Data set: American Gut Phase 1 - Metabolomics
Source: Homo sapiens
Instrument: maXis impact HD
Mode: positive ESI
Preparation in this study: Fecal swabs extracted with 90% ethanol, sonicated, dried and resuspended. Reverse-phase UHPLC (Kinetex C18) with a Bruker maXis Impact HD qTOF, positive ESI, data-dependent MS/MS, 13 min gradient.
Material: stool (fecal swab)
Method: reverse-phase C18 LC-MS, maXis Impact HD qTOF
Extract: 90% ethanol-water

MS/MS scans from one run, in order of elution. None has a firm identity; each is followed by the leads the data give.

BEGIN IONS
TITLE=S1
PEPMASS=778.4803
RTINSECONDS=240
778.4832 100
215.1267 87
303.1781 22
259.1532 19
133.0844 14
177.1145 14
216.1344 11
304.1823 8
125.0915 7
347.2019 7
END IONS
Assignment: Likely formula C35H68O17 ([M+NH4]+, ion C35H72NO17+). This scan alone may not settle the call. Estimated probability 0.91.
Possible structures for C35H68O17 [M+NH4]+ (probability): O=C(O)CCCCCCCC(=O)OCCOCCOCCOCCOCCOCCOCCOCCOCCOCCOCCOCCOCCO (in silico) 0.18; something else 0.82
Annotated peaks: 778.4832 = C35H72NO17+ (precursor); 347.2019 = C24H27O2+; 303.1781 = C15H27O6+; 259.1532 = C13H23O5+; 215.1267 = C11H19O4+; 177.1145 = C11H15NO+•

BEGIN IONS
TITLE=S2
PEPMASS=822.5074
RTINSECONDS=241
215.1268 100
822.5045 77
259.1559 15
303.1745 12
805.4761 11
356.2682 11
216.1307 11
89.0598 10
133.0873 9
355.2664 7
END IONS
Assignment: Likely formula C37H72O18 ([M+NH4]+, ion C37H76NO18+). Estimated probability 0.87.
Possible structures for C37H72O18 [M+NH4]+ (probability): O=C(O)CCCCCCCC(=O)OCCOCCOCCOCCOCCOCCOCCOCCOCCOCCOCCOCCOCCOCCO (in silico) 0.19; something else 0.81
Annotated peaks: 822.5045 = C37H76NO18+ (precursor); 805.4761 = C37H73O18+; 356.2682 = C24H36O2+•; 303.1745 = C22H23O+; 259.1559 = C16H21NO2+•; 215.1268 = C11H19O4+; 89.0598 = C4H9O2+

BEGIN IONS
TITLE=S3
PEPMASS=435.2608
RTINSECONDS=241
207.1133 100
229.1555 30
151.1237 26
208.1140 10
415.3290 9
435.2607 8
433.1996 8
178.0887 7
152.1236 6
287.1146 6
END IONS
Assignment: Best ion formula, uncertain: C22H35N4O5+. This scan alone may not settle the call. Estimated probability 0.72.
Annotated peaks: 435.2607 = C22H35N4O5+ (precursor); 229.1555 = C11H21N2O3+; 207.1133 = C11H15N2O2+

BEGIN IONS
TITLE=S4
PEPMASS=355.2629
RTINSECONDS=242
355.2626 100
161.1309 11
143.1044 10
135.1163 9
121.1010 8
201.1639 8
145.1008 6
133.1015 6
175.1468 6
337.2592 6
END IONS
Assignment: Ion formula C24H35O2+; adduct and structure open. May be an in-source fragment.

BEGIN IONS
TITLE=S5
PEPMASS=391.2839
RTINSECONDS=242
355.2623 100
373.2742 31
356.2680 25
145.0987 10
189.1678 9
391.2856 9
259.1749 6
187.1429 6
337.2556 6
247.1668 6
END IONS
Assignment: Ion formula C24H39O4+; adduct and structure open. This scan alone may not settle the call. Estimated probability 0.98.
Annotated peaks: 391.2856 = C24H39O4+ (precursor); 373.2742 = C24H37O3+; 355.2623 = C24H35O2+

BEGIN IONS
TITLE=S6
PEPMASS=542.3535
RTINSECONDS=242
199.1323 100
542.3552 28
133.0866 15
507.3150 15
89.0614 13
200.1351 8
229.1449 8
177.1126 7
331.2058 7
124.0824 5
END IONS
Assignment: Best ion formula, uncertain: C25H52NO11+. This scan alone may not settle the call. Estimated probability 0.81.
Annotated peaks: 542.3552 = C25H52NO11+ (precursor); 507.3150 = C25H47O10+; 199.1323 = C11H19O3+; 177.1126 = C8H17O4+; 133.0866 = C6H13O3+

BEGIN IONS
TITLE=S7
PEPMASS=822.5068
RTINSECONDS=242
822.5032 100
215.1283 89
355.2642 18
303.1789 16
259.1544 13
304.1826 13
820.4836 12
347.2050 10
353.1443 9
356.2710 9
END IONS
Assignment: Likely formula C37H72O18 ([M+NH4]+, ion C37H76NO18+). This scan alone may not settle the call. Estimated probability 0.86.
Possible structures for C37H72O18 [M+NH4]+ (probability): O=C(O)CCCCCCCC(=O)OCCOCCOCCOCCOCCOCCOCCOCCOCCOCCOCCOCCOCCOCCO (in silico) 0.16; something else 0.84
Annotated peaks: 822.5032 = C37H76NO18+ (precursor); 356.2710 = C24H36O2+•; 355.2642 = C24H35O2+; 353.1443 = C14H25O10+; 347.2050 = C17H31O7+; 304.1826 = C22H24O+•; 303.1789 = C15H27O6+; 259.1544 = C13H23O5+; 215.1283 = C11H19O4+

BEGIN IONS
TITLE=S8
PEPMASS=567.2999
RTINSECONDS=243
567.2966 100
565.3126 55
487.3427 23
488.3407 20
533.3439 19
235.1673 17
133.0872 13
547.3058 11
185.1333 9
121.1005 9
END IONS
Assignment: Best ion formula, uncertain: C28H48NaO8S+. This scan alone may not settle the call.

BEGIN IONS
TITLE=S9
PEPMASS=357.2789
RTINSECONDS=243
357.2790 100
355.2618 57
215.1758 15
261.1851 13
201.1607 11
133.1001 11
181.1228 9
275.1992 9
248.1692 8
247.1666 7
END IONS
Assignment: Ion formula C24H37O2+; adduct and structure open.

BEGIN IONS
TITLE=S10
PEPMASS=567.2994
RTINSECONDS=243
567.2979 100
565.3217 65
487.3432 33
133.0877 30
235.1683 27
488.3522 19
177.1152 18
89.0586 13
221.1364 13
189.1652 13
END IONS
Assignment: Best ion formula, uncertain: C28H48NaO8S+. This scan alone may not settle the call.

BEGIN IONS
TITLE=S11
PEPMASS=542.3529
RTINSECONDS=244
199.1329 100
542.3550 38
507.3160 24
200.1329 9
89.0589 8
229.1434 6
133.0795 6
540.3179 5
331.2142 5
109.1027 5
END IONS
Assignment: Best ion formula, uncertain: C25H52NO11+. This scan alone may not settle the call. Estimated probability 0.81.
Annotated peaks: 542.3550 = C25H52NO11+ (precursor); 507.3160 = C25H47O10+; 229.1434 = C12H21O4+; 199.1329 = C11H19O3+; 89.0589 = C4H9O2+

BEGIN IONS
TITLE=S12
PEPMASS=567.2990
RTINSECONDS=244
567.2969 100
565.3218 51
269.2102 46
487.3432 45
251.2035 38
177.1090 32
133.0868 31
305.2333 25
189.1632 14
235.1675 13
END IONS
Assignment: Best ion formula, uncertain: C28H48NaO8S+. This scan alone may not settle the call.

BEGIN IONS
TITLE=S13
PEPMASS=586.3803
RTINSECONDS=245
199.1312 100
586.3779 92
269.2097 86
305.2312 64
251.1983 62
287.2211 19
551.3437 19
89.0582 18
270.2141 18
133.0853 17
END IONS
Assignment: Likely formula C27H52O12 ([M+NH4]+, ion C27H56NO12+). This scan alone may not settle the call. Estimated probability 0.74.
Annotated peaks: 586.3779 = C27H56NO12+ (precursor); 551.3437 = C27H51O11+; 305.2312 = C16H33O5+; 287.2211 = C16H31O4+; 269.2097 = C16H29O3+; 133.0853 = C6H13O3+

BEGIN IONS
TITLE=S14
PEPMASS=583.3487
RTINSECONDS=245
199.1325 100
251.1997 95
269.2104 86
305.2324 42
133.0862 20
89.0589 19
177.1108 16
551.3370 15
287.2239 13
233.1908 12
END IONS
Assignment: By mass alone: 133.0862 C6H13O3+, 89.0589 C4H9O2+.

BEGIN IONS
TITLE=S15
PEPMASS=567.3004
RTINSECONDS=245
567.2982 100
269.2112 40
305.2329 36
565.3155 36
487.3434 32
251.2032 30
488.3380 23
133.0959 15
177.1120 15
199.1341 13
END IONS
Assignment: Precursor loses SO3 to 487.3434. By mass alone: 133.0959 C5H13N2O2+.

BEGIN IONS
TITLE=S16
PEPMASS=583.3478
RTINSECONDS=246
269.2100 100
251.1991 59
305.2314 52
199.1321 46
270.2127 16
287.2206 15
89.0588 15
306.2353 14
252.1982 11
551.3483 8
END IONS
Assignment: Best ion formula, uncertain: C31H51O10+. Estimated probability 0.59.
Annotated peaks: 305.2314 = C16H33O5+; 287.2206 = C16H31O4+; 269.2100 = C16H29O3+; 251.1991 = C16H27O2+; 199.1321 = C11H19O3+; 89.0588 = C4H9O2+

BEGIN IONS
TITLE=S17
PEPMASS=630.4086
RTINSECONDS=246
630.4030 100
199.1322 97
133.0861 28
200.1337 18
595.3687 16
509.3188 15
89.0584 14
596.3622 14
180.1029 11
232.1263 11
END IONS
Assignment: Likely formula C29H56O13 ([M+NH4]+, ion C29H60NO13+). This scan alone may not settle the call. Estimated probability 0.75.
Annotated peaks: 630.4030 = C29H60NO13+ (precursor); 596.3622 = C28H54NO12+; 595.3687 = C29H55O12+; 199.1322 = C11H19O3+; 133.0861 = C6H13O3+

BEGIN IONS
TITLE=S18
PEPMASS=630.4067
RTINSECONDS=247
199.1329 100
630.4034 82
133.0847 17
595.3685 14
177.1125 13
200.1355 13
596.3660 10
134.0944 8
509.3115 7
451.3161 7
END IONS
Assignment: Likely formula C29H56O13 ([M+NH4]+, ion C29H60NO13+). This scan alone may not settle the call. Estimated probability 0.78.
Annotated peaks: 630.4034 = C29H60NO13+ (precursor); 596.3660 = C28H54NO12+; 595.3685 = C29H55O12+; 199.1329 = C11H19O3+; 177.1125 = C8H17O4+; 133.0847 = C6H13O3+

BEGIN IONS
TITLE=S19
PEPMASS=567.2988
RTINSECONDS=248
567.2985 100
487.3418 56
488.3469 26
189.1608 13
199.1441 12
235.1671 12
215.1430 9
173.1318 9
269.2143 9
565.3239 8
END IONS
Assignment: Best ion formula, uncertain: C28H48NaO8S+. This scan alone may not settle the call.

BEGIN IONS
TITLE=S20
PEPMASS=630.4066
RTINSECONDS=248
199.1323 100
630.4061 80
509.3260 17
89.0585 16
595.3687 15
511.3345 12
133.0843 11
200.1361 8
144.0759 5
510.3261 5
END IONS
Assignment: Likely formula C29H56O13 ([M+NH4]+, ion C29H60NO13+). This scan alone may not settle the call. Estimated probability 0.75.
Annotated peaks: 630.4061 = C29H60NO13+ (precursor); 595.3687 = C29H55O12+; 510.3261 = C24H48NO10+; 199.1323 = C11H19O3+; 89.0585 = C4H9O2+

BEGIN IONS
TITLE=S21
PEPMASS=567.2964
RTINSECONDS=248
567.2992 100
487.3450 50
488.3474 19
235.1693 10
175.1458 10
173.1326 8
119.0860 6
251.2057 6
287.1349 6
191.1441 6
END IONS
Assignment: Best ion formula, uncertain: C28H48NaO8S+. This scan alone may not settle the call.

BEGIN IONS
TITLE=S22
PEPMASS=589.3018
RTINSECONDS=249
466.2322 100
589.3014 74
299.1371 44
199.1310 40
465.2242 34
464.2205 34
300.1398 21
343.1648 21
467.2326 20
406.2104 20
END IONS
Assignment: Likely formula C33H40N4O6 ([M+H]+, ion C33H41N4O6+). Estimated probability 0.83.
Possible structures for C33H40N4O6 [M+H]+ (probability): C=CC1=C(C)C(CC2=NC(=Cc3[nH]c(CC4NC(=O)C(C)=C4CC)c(C)c3CCC(=O)O)C(CCC(=O)O)=C2C)NC1=O 0.38; something else 0.62
Annotated peaks: 589.3014 = C33H41N4O6+ (precursor); 466.2322 = C26H32N3O5+; 465.2242 = C28H33O6+; 464.2205 = C31H30NO3+; 406.2104 = C24H28N3O3+; 343.1648 = C19H23N2O4+; 299.1371 = C17H19N2O3+

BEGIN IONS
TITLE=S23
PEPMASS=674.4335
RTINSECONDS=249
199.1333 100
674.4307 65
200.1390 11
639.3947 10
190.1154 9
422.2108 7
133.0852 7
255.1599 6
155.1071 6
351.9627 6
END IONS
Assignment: Likely formula C31H60O14 ([M+NH4]+, ion C31H64NO14+). This scan alone may not settle the call. Estimated probability 0.71.
Annotated peaks: 674.4307 = C31H64NO14+ (precursor); 639.3947 = C31H59O13+; 255.1599 = C14H23O4+; 199.1333 = C11H19O3+; 155.1071 = C9H15O2+; 133.0852 = C6H13O3+

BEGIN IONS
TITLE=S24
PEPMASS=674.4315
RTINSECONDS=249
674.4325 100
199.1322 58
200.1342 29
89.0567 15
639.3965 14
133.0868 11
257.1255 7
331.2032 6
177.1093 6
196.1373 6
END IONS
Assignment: Likely formula C31H60O14 ([M+NH4]+, ion C31H64NO14+). This scan alone may not settle the call. Estimated probability 0.71.
Annotated peaks: 674.4325 = C31H64NO14+ (precursor); 639.3965 = C31H59O13+; 331.2032 = C24H27O+; 257.1255 = C12H19NO5+•; 199.1322 = C11H19O3+

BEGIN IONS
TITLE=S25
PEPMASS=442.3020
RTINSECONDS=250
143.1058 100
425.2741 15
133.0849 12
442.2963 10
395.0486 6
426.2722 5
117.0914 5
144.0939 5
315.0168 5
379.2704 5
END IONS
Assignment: Tentatively CCCCCC(=O)OCCOCCOCCOCCOCCOCCOCCO (C20H40O9, [M+NH4]+). This scan alone may not settle the call. Estimated probability 0.60.
Possible structures for C20H40O9 [M+NH4]+ (probability): CCCCCC(=O)OCCOCCOCCOCCOCCOCCOCCO 0.60; something else 0.40
Annotated peaks: 442.2963 = C20H44NO9+ (precursor); 425.2741 = C20H41O9+; 379.2704 = C19H39O7+; 143.1058 = C8H15O2+; 133.0849 = C6H13O3+; 117.0914 = C6H13O2+

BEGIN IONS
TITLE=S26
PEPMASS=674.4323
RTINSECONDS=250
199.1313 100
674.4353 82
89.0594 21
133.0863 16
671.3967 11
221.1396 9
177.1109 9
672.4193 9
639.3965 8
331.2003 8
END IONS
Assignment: Likely formula C31H60O14 ([M+NH4]+, ion C31H64NO14+). This scan alone may not settle the call. Estimated probability 0.71.
Annotated peaks: 674.4353 = C31H64NO14+ (precursor); 639.3965 = C31H59O13+; 199.1313 = C11H19O3+; 177.1109 = C8H17O4+; 133.0863 = C6H13O3+; 89.0594 = C4H9O2+

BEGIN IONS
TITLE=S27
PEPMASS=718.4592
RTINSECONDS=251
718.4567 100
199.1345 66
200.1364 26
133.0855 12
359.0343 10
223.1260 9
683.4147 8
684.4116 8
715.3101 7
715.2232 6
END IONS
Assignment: Best ion formula, uncertain: C33H68NO15+. This scan alone may not settle the call. Estimated probability 0.81.
Annotated peaks: 718.4567 = C33H68NO15+ (precursor); 684.4116 = C32H62NO14+; 199.1345 = C14H17N+•; 133.0855 = C6H13O3+

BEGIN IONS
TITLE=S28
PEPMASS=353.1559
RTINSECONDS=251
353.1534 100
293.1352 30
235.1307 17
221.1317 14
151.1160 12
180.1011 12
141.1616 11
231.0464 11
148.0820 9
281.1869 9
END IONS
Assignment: Precursor loses C2H4O2 to 293.1352.

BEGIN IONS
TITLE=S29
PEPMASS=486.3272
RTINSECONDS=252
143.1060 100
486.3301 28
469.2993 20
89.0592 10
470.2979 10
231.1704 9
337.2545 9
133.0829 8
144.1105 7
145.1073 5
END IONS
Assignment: Best ion formula, uncertain: C22H48NO10+. This ion alone may not settle the call. Estimated probability 0.80.
Annotated peaks: 486.3301 = C22H48NO10+ (precursor); 470.2979 = C21H44NO10+; 469.2993 = C22H45O10+; 143.1060 = C8H15O2+; 89.0592 = C4H9O2+

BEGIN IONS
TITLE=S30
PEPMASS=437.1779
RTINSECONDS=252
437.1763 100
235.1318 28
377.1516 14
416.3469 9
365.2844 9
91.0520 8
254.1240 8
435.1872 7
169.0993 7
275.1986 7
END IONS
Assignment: Best ion formula, uncertain: C20H30NaO9+.
